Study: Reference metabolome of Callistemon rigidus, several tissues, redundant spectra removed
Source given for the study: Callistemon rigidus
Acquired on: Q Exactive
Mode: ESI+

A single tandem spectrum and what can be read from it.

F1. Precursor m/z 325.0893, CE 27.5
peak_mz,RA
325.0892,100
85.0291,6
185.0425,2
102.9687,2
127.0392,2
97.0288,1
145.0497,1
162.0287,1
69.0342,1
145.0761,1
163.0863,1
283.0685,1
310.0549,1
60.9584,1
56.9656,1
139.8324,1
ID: Tentative composition C13H18NaO8+.
Candidates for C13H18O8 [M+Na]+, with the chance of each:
COc1ccc(O)c(OC2OC(CO)C(O)C(O)C2O)c1: 0.12
Tachioside, COc1cc(OC2OC(CO)C(O)C(O)C2O)ccc1O: 0.06
Eucalmainoside A, Cc1c(O)cc(O)cc1OC1OC(CO)C(O)C(O)C1O: 0.04
none of these: 0.78
Annotated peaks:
325.0892: C13H18NaO8+ (precursor)
185.0425: C6H10NaO5+ (loss of C7H8O3)
162.0287: C7H7NaO3+•
145.0497: C6H9O4+ (loss of C7H9NaO4)
127.0392: C6H7O3+ (loss of C7H11NaO5)
97.0288: C5H5O2+
85.0291: C4H5O2+
69.0342: C4H5O+
